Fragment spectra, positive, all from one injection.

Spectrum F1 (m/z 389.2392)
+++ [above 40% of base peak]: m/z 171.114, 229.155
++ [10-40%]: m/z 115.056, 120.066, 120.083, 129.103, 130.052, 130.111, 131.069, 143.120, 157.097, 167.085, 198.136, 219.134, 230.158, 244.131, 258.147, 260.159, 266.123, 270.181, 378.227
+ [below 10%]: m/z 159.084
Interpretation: Tentative composition C17H33N4O6+. Retention 1.7 min.
Possible structures for C17H32N4O6 [M+H]+ (probability): 0.15 CC(N)C(=O)NC(C(=O)NC(C(=O)NC(C(=O)O)C(C)O)C(C)C)C(C)C; 0.85 other
Peak assignments: m/z 270.181 C13H24N3O3+ (C4H9NO3 lost); m/z 260.159 C11H22N3O4+ (C6H11NO2 lost); m/z 229.155 C11H21N2O3+ (C6H12N2O3 lost); m/z 219.134 C9H19N2O4+ (C8H14N2O2 lost); m/z 171.114 C8H15N2O2+; m/z 167.085 C13H11+; m/z 157.097 C7H13N2O2+; m/z 129.103 C6H13N2O+; m/z 120.066 C4H10NO3+; m/z 115.056 C9H7+

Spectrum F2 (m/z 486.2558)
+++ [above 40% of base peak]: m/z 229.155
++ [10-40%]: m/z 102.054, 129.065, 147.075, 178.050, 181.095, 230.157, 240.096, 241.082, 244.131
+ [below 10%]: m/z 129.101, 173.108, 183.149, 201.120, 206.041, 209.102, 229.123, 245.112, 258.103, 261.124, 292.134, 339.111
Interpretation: Ion C21H36N5O8+, likely [M+H]+ of C21H35N5O8; structure open. A better scan would help confirm this. Retention 1.4 min.
Peak assignments: m/z 339.111 C16H19O8+ (C5H17N5 lost); m/z 292.134 C19H18NO2+ (C2H18N4O6 lost); m/z 261.124 C14H17N2O3+; m/z 241.082 C10H13N2O5+; m/z 229.155 C11H21N2O3+; m/z 229.123 C15H17O2+; m/z 206.041 C5H8N3O6+; m/z 183.149 C10H19N2O+; m/z 178.050 C9H8NO3+; m/z 173.108 C11H13N2+; m/z 129.101 C6H13N2O+; m/z 129.065 C5H9N2O2+

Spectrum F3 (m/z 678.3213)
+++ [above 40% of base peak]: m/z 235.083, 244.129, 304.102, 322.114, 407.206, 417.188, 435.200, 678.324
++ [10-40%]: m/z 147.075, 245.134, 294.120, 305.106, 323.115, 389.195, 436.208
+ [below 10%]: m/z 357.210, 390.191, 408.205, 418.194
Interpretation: Tentative composition C29H44N9O10+. Retention 1.5 min.

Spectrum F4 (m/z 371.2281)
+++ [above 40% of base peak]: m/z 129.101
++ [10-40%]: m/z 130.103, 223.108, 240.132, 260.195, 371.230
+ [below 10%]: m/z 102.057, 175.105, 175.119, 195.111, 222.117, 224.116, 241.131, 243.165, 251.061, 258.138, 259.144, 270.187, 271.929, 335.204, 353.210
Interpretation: Ion formula C17H31N4O5+; adduct and structure open. A better scan would help confirm this. Retention 1.8 min.

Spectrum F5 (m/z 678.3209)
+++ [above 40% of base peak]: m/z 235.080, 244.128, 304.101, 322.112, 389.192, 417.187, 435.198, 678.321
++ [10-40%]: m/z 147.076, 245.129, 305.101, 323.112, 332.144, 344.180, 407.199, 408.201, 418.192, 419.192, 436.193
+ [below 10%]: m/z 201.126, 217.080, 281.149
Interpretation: Tentative composition C29H44N9O10+. Retention 1.4 min.
Peak assignments: m/z 678.321 C29H44N9O10+ precursor; m/z 147.076 C5H11N2O3+

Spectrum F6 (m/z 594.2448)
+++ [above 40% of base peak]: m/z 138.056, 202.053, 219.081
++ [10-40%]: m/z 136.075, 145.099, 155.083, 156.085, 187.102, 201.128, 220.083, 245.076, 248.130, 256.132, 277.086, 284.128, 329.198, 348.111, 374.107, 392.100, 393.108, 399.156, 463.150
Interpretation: Ion C23H40N5O11S+, likely [M+H]+ of C23H39N5O11S; structure open. A better scan would help confirm this. Retention 1.5 min.
Peak assignments: m/z 393.108 C13H21N4O8S+; m/z 374.107 C15H20NO10+; m/z 348.111 C14H22NO7S+; m/z 202.053 C8H12NO3S+; m/z 201.128 C14H17O+; m/z 187.102 C7H15N4S+; m/z 155.083 C7H11N2O2+; m/z 138.056 C7H8NO2+; m/z 136.075 C8H10NO+

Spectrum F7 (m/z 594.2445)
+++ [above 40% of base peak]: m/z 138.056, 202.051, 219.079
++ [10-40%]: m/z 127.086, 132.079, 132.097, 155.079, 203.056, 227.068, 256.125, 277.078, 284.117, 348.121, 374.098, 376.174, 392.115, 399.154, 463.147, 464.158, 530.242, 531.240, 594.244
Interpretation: Ion C23H40N5O11S+, likely [M+H]+ of C23H39N5O11S; structure open. A better scan would help confirm this. Retention 1.5 min.
Peak assignments: m/z 594.244 C23H40N5O11S+ precursor; m/z 463.147 C17H27N4O9S+ (C6H13NO2 lost); m/z 392.115 C14H22N3O8S+; m/z 374.098 C9H20N5O9S+; m/z 138.056 C7H8NO2+; m/z 127.086 C6H11N2O+

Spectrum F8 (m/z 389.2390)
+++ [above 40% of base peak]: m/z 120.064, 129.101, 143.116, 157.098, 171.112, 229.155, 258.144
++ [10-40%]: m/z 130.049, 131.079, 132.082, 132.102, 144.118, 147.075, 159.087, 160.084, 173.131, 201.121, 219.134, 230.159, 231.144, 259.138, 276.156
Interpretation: Tentative composition C17H33N4O6+. Retention 1.7 min.
Possible structures for C17H32N4O6 [M+H]+ (probability): 0.21 CC(N)C(=O)NC(C(=O)NC(C(=O)NC(C(=O)O)C(C)O)C(C)C)C(C)C; 0.04 CC(N)C(=O)NC(C(=O)NC(C(=O)NC(C(=O)O)C(C)C)C(C)O)C(C)C; 0.75 other
Peak assignments: m/z 276.156 C11H22N3O5+ (C6H11NO lost); m/z 259.138 C10H19N4O4+ (C7H14O2 lost); m/z 258.144 C11H20N3O4+ (C6H13NO2 lost); m/z 231.144 C9H19N4O3+ (C8H14O3 lost); m/z 229.155 C11H21N2O3+ (C6H12N2O3 lost); m/z 219.134 C9H19N2O4+ (C8H14N2O2 lost); m/z 173.131 C13H17+; m/z 171.112 C8H15N2O2+; m/z 159.087 C5H11N4O2+; m/z 157.098 C7H13N2O2+; m/z 132.102 C6H14NO2+; m/z 132.082 C9H10N+; m/z 130.049 C5H8NO3+

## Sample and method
Organism or sample type: Vibrio mediterranei and Vibrio coralliilyticus
Instrument: maXis
Run details: treatment: coculture; method: C18 reversed phase, ESI positive, maXis Q-TOF; setting: 20 °C; material: bacterial culture
Dataset: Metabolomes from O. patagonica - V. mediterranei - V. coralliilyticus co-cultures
